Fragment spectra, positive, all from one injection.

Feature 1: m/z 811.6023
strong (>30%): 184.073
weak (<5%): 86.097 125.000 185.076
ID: Likely the lipid PC 38:4 (C46H84NO8P, [M+H]+). The selected precursor is its M+1 isotope peak. Estimated probability 0.88. The spectrum may be mixed. It comes off at 11.1 min. Collision energy 25.

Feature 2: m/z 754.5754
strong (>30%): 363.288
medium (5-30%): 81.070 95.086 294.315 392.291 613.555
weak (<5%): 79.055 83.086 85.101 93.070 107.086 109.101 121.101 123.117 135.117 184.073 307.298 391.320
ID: Composition C43H81NO7P+; not identified further. It comes off at 11.1 min. Collision energy 25.

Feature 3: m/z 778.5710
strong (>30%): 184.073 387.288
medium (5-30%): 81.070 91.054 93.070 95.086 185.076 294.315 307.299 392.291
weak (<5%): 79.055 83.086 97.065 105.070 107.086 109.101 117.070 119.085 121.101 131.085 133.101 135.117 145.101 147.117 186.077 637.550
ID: Composition C45H81NO7P+; not identified further. It comes off at 11.1 min. Collision energy 25.

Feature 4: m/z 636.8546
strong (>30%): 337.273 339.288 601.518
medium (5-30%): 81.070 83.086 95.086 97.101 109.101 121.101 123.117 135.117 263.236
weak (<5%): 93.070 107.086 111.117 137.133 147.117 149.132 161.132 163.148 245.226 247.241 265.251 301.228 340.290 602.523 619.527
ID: Fragments with one fitting formula: 135.117 C10H15+, 123.117 C9H15+, 121.101 C9H13+, 109.101 C8H13+, 97.101 C7H13+, 95.086 C7H11+, 83.086 C6H11+, 81.070 C6H9+. The spectrum may be mixed. It comes off at 11.1 min. Collision energy 25.

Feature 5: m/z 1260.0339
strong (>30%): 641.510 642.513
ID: Composition C78H140NaO10+; not identified further. This ion alone may not settle the call. Much of the strong signal is not assigned to this ion. It comes off at 11.2 min. Collision energy 25.

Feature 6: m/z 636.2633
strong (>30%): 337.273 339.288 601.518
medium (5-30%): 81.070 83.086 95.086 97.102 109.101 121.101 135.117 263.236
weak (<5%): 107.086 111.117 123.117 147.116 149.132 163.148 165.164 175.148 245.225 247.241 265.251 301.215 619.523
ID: Fragments with one fitting formula: 135.117 C10H15+, 121.101 C9H13+, 109.101 C8H13+, 97.102 C7H13+, 95.086 C7H11+, 83.086 C6H11+, 81.070 C6H9+. The spectrum may be mixed. It comes off at 11.2 min. Collision energy 25.

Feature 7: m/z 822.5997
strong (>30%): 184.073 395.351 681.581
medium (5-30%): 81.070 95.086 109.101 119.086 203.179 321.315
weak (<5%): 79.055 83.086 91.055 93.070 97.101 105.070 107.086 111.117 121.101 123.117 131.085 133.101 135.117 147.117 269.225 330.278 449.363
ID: Composition C47H85NO8P+; not identified further. It comes off at 11.2 min. Collision energy 25.

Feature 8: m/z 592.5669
strong (>30%): 262.252 [C18H32N+]
medium (5-30%): 250.252 [C17H32N+] 264.268 [C18H34N+] 280.263 [C18H34NO+] 574.555 [C38H72NO2+ (H2O lost)]
weak (<5%): 556.545
ID: Likely the lipid Cer 38:2;O2 (C38H73NO3, [M+H]+). Estimated probability 0.70. It comes off at 11.2 min. Collision energy 25.

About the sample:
Acquired on: Thermo Q Exactive Plus Orbitrap
Method: positive mode, reversed phase C18
Run type: pooled QC
Sample: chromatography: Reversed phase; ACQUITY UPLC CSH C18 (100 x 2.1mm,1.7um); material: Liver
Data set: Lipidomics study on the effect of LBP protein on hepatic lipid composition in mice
